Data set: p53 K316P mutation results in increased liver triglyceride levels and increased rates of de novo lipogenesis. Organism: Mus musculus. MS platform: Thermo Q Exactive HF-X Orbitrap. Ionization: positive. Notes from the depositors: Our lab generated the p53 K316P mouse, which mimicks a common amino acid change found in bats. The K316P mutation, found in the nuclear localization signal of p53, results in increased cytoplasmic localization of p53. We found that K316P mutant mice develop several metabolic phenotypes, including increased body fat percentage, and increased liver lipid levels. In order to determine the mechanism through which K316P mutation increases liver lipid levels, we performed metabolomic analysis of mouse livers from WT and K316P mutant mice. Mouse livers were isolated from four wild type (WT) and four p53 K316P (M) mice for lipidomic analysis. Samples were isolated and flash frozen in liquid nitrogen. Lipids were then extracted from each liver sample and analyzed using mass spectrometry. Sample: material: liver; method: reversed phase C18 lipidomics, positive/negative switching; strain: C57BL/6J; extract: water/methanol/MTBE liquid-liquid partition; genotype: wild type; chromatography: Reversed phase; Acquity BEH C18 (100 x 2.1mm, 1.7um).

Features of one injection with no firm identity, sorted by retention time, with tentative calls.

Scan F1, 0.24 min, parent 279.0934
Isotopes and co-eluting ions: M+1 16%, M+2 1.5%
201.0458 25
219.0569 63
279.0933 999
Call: Best ion formula, uncertain: C18H16OP+. A better scan would help confirm this.

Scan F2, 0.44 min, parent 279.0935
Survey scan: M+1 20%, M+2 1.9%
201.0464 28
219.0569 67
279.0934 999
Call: Ion formula C18H16OP+; adduct and structure open.

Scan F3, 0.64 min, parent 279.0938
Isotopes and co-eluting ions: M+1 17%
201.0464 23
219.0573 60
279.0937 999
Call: Ion formula C18H16OP+; adduct and structure open.

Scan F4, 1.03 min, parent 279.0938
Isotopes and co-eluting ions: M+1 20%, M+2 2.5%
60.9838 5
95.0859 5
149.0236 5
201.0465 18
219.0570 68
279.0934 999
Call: Best ion formula, uncertain: C18H16OP+.

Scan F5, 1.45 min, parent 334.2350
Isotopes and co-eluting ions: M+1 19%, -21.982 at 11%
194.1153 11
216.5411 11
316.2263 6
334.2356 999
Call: Best ion formula, uncertain: C18H33NNaO3+. Confidence 0.77.
Annotated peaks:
m/z 334.2356 precursor
m/z 316.2263 C18H31NNaO2+ (H2O lost)
m/z 194.1153 C9H17NNaO2+

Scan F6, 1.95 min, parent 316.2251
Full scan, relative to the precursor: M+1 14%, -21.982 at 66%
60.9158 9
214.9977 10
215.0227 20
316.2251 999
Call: Ion formula C18H31NNaO2+; adduct and structure open. This ion alone may not settle the call.

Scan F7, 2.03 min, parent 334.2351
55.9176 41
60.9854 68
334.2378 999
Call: Best ion formula, uncertain: C18H33NNaO3+. This ion alone may not settle the call. The spectrum may be mixed.

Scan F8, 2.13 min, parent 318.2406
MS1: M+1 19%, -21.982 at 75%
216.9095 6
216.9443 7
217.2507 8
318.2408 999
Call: Ion formula C18H33NNaO2+; adduct and structure open. This ion alone may not settle the call.

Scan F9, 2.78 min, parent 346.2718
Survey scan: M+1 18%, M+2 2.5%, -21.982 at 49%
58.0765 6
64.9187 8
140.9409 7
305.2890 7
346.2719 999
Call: Ion formula C20H37NNaO2+; adduct and structure open. This ion alone may not settle the call.

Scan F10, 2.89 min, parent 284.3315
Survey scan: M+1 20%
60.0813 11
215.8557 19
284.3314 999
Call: Best ion formula, uncertain: C19H42N+. A better scan would help confirm this.

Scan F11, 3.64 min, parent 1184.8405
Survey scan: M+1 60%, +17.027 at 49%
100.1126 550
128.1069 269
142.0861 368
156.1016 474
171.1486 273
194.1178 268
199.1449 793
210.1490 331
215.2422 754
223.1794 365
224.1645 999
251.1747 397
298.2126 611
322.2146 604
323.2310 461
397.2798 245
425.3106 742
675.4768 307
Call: [M+H]+ of C62H109N11O11; a weak lead is CC=CCC(C)C=C1C(=O)NC(CC)C(=O)N(C)CC(=O)N(C)C(CC(C)C)C(=O)NC(C(C)C)C(=O)N(C)C(CC(C)C)C(=O)NC(C)C(=O)NC(C)C(=O)N(C)C(CC(C)C)C(=O)N(C)C(CC(C)C)C(=O)N(C)C(C(C)C)C(=O)N1C or something close to it. Confidence 0.52.
Annotated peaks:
m/z 322.2146 C17H28N3O3+
m/z 298.2126 C15H28N3O3+
m/z 224.1645 C13H22NO2+
m/z 223.1794 C11H21N5+•
m/z 210.1490 C12H20NO2+
m/z 199.1449 C10H19N2O2+
m/z 194.1178 C11H16NO2+
m/z 156.1016 C8H14NO2+
m/z 142.0861 C7H12NO2+
m/z 128.1069 C7H14NO+
m/z 100.1126 C6H14N+
Structure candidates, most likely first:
CC=CCC(C)C=C1C(=O)NC(CC)C(=O)N(C)CC(=O)N(C)C(CC(C)C)C(=O)NC(C(C)C)C(=O)N(C)C(CC(C)C)C(=O)NC(C)C(=O)NC(C)C(=O)N(C)C(CC(C)C)C(=O)N(C)C(CC(C)C)C(=O)N(C)C(C(C)C)C(=O)N1C as [M+H]+, p=0.21
CC=CCC(C)C1CC(C)C2C(=O)N(C)C1C(=O)NC(CC)C(=O)N(C)CC(=O)N(C)C(CC(C)C)C(=O)NC(C(C)C)C(=O)N(C)C(CC(C)C)C(=O)NC(C)C(=O)NC(C)C(=O)N(C)C(CC(C)C)C(=O)N(C)C(CC(C)C)C(=O)N2C as [M+H]+, p=0.05
Isocyclosporin A, CC=CCC(C)C1OC(=O)C(C(C)C)N(C)C(=O)C(CC(C)C)N(C)C(=O)C(CC(C)C)N(C)C(=O)C(C)NC(=O)C(C)NC(=O)C(CC(C)C)N(C)C(=O)C(C(C)C)NC(=O)C(CC(C)C)N(C)C(=O)CN(C)C(=O)C(CC)NC(=O)C1NC as [M+H-H2O]+, p=0.03
other, p=0.71

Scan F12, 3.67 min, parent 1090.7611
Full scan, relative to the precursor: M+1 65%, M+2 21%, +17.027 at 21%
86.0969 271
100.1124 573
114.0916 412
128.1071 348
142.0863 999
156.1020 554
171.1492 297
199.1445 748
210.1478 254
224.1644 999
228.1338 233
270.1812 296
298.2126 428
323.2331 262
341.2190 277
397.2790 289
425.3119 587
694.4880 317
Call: Ion C55H100N11O11+, likely [M+H]+ of C55H99N11O11; structure open. Confidence 0.78.
Annotated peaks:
m/z 323.2331 C18H31N2O3+
m/z 228.1338 C8H16N6O2+•
m/z 224.1644 C13H22NO2+
m/z 210.1478 C8H16N7+
m/z 199.1445 C10H19N2O2+
m/z 171.1492 C9H19N2O+
m/z 156.1020 C8H14NO2+
m/z 142.0863 C7H12NO2+
m/z 128.1071 C7H14NO+
m/z 114.0916 C6H12NO+
m/z 100.1124 C6H14N+
m/z 86.0969 C5H12N+
Structure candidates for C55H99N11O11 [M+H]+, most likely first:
CCC1NC(=O)CN(C)C(=O)C(C(C)C)N(C)C(=O)C(CC(C)C)N(C)C(=O)C(CC(C)C)N(C)C(=O)C(C)NC(=O)C(C)NC(=O)C(CC(C)C)N(C)C(=O)C(C(C)C)NC(=O)C(CC(C)C)N(C)C(=O)CN(C)C1=O, p=0.17
other, p=0.83

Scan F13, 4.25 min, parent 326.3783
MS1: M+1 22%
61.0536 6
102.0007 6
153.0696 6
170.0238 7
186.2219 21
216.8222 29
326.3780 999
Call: Ion formula C22H48N+; adduct and structure open.

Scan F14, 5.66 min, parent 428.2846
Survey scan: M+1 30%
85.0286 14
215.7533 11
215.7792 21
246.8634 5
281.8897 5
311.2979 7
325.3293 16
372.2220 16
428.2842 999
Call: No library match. No formula scored well. Losses from the precursor: C4H8 to 372.2220. By mass alone: 85.0286 C4H5O2+.

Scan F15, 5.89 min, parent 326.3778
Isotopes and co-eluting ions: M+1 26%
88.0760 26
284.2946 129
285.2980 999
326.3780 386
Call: Best ion formula, uncertain: C22H48N+. Some main peaks are unassigned, so the spectrum may be mixed.

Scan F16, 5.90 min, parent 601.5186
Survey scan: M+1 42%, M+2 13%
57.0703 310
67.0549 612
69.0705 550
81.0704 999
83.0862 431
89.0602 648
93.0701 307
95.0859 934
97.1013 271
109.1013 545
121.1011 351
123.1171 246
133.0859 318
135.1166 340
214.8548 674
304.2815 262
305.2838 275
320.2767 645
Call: Best ion formula, uncertain: C39H69O4+.
Annotated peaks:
m/z 305.2838 C21H37O+
m/z 135.1166 C10H15+
m/z 123.1171 C9H15+
m/z 121.1011 C9H13+
m/z 109.1013 C8H13+
m/z 97.1013 C7H13+
m/z 95.0859 C7H11+
m/z 93.0701 C7H9+
m/z 83.0862 C6H11+
m/z 81.0704 C6H9+
m/z 69.0705 C5H9+
m/z 67.0549 C5H7+
m/z 57.0703 C4H9+

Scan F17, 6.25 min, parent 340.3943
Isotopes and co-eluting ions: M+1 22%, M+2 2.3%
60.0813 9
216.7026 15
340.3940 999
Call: Best ion formula, uncertain: C23H50N+. A better scan would help confirm this.

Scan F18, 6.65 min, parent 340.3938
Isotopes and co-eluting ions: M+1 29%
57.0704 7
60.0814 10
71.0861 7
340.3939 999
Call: Best ion formula, uncertain: C23H50N+. Class: Organonitrogen compounds. Confidence 0.86.
Annotated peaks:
m/z 340.3939 precursor
m/z 71.0861 C5H11+
m/z 60.0814 C3H10N+
m/z 57.0704 C4H9+
Structure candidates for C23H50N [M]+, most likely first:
Eicosyltrimethylammonium, CCCCCCCCCCCCCCCCCCCC[N+](C)(C)C, p=0.11
icosan-9-yl(trimethyl)azanium, CCCCCCCCCCCC(CCCCCCCC)[N+](C)(C)C, p=0.06
icosan-10-yl(trimethyl)azanium, CCCCCCCCCCC(CCCCCCCCC)[N+](C)(C)C, p=0.05
icosan-4-yl(trimethyl)azanium, CCCCCCCCCCCCCCCCC(CCC)[N+](C)(C)C, p=0.03
other, p=0.75

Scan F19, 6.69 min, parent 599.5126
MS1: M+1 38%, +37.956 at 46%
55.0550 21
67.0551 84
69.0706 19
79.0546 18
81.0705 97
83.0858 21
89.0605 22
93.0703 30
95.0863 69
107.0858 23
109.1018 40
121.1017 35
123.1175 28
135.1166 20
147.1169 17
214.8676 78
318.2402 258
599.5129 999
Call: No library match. No formula scored well. By mass alone: 147.1169 C11H15+, 135.1166 C10H15+, 123.1175 C9H15+, 121.1017 C9H13+, 109.1018 C8H13+, 107.0858 C8H11+, 95.0863 C7H11+, 93.0703 C7H9+, 89.0605 C4H9O2+, 83.0858 C6H11+, 81.0705 C6H9+, 79.0546 C6H7+, 69.0706 C5H9+, 67.0551 C5H7+, 55.0550 C4H7+.

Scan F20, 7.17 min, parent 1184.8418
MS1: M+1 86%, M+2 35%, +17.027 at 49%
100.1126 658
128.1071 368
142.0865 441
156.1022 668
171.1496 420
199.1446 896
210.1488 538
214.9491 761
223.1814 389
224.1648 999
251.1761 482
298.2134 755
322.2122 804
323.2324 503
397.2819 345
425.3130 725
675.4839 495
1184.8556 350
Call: [M+H]+ of C62H109N11O11; a weak lead is CC=CCC(C)C=C1C(=O)NC(CC)C(=O)N(C)CC(=O)N(C)C(CC(C)C)C(=O)NC(C(C)C)C(=O)N(C)C(CC(C)C)C(=O)NC(C)C(=O)NC(C)C(=O)N(C)C(CC(C)C)C(=O)N(C)C(CC(C)C)C(=O)N(C)C(C(C)C)C(=O)N1C or something close to it. Confidence 0.52.
Annotated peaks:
m/z 1184.8556 precursor
m/z 323.2324 C14H27N8O+
m/z 298.2134 C15H28N3O3+
m/z 251.1761 C14H23N2O2+
m/z 224.1648 C13H22NO2+
m/z 223.1814 C13H23N2O+
m/z 210.1488 C12H20NO2+
m/z 199.1446 C10H19N2O2+
m/z 171.1496 C9H19N2O+
m/z 156.1022 C8H14NO2+
m/z 142.0865 C7H12NO2+
m/z 128.1071 C7H14NO+
m/z 100.1126 C6H14N+
Structure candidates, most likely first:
CC=CCC(C)C=C1C(=O)NC(CC)C(=O)N(C)CC(=O)N(C)C(CC(C)C)C(=O)NC(C(C)C)C(=O)N(C)C(CC(C)C)C(=O)NC(C)C(=O)NC(C)C(=O)N(C)C(CC(C)C)C(=O)N(C)C(CC(C)C)C(=O)N(C)C(C(C)C)C(=O)N1C as [M+H]+, p=0.21
CC=CCC(C)C1CC(C)C2C(=O)N(C)C1C(=O)NC(CC)C(=O)N(C)CC(=O)N(C)C(CC(C)C)C(=O)NC(C(C)C)C(=O)N(C)C(CC(C)C)C(=O)NC(C)C(=O)NC(C)C(=O)N(C)C(CC(C)C)C(=O)N(C)C(CC(C)C)C(=O)N2C as [M+H]+, p=0.05
Isocyclosporin A, CC=CCC(C)C1OC(=O)C(C(C)C)N(C)C(=O)C(CC(C)C)N(C)C(=O)C(CC(C)C)N(C)C(=O)C(C)NC(=O)C(C)NC(=O)C(CC(C)C)N(C)C(=O)C(C(C)C)NC(=O)C(CC(C)C)N(C)C(=O)CN(C)C(=O)C(CC)NC(=O)C1NC as [M+H-H2O]+, p=0.03
other, p=0.71

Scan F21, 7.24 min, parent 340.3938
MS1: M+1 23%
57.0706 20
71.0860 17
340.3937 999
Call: Best ion formula, uncertain: C23H50N+. Class: Organonitrogen compounds. Confidence 0.76.
Annotated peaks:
m/z 340.3937 precursor
m/z 71.0860 C5H11+
m/z 57.0706 C4H9+

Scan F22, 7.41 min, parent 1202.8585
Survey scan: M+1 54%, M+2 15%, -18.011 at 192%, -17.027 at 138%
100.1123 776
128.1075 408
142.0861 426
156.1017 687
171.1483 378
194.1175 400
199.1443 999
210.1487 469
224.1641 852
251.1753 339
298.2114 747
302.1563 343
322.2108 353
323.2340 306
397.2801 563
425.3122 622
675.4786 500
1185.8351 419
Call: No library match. No formula scored well. Losses from the precursor: NH3 to 1185.8351. By mass alone: 128.1075 C7H14NO+, 100.1123 C6H14N+.

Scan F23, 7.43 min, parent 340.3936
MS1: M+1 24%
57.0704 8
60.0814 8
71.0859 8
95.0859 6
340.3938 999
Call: Best ion formula, uncertain: C23H50N+. Confidence 0.73.
Annotated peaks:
m/z 340.3938 precursor
m/z 71.0859 C5H11+
m/z 60.0814 C3H10N+
m/z 57.0704 C4H9+

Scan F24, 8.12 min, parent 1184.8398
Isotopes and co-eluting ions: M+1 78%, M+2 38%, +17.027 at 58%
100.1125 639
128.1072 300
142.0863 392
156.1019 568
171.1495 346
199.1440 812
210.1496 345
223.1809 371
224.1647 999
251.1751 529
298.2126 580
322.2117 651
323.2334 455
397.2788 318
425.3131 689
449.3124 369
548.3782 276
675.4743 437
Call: [M+H]+ of C62H109N11O11; a weak lead is CC=CCC(C)C=C1C(=O)NC(CC)C(=O)N(C)CC(=O)N(C)C(CC(C)C)C(=O)NC(C(C)C)C(=O)N(C)C(CC(C)C)C(=O)NC(C)C(=O)NC(C)C(=O)N(C)C(CC(C)C)C(=O)N(C)C(CC(C)C)C(=O)N(C)C(C(C)C)C(=O)N1C or something close to it. Confidence 0.52.
Annotated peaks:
m/z 323.2334 C18H31N2O3+
m/z 322.2117 C13H24N9O+
m/z 298.2126 C15H28N3O3+
m/z 224.1647 C13H22NO2+
m/z 223.1809 C13H23N2O+
m/z 210.1496 C12H20NO2+
m/z 199.1440 C10H19N2O2+
m/z 171.1495 C9H19N2O+
m/z 156.1019 C8H14NO2+
m/z 142.0863 C7H12NO2+
m/z 128.1072 C7H14NO+
m/z 100.1125 C6H14N+
Structure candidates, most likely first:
CC=CCC(C)C=C1C(=O)NC(CC)C(=O)N(C)CC(=O)N(C)C(CC(C)C)C(=O)NC(C(C)C)C(=O)N(C)C(CC(C)C)C(=O)NC(C)C(=O)NC(C)C(=O)N(C)C(CC(C)C)C(=O)N(C)C(CC(C)C)C(=O)N(C)C(C(C)C)C(=O)N1C as [M+H]+, p=0.21
CC=CCC(C)C1CC(C)C2C(=O)N(C)C1C(=O)NC(CC)C(=O)N(C)CC(=O)N(C)C(CC(C)C)C(=O)NC(C(C)C)C(=O)N(C)C(CC(C)C)C(=O)NC(C)C(=O)NC(C)C(=O)N(C)C(CC(C)C)C(=O)N(C)C(CC(C)C)C(=O)N2C as [M+H]+, p=0.05
Isocyclosporin A, CC=CCC(C)C1OC(=O)C(C(C)C)N(C)C(=O)C(CC(C)C)N(C)C(=O)C(CC(C)C)N(C)C(=O)C(C)NC(=O)C(C)NC(=O)C(CC(C)C)N(C)C(=O)C(C(C)C)NC(=O)C(CC(C)C)N(C)C(=O)CN(C)C(=O)C(CC)NC(=O)C1NC as [M+H-H2O]+, p=0.03
other, p=0.71

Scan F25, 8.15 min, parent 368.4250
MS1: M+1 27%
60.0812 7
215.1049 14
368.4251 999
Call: Best ion formula, uncertain: C25H54N+. A better scan would help confirm this.
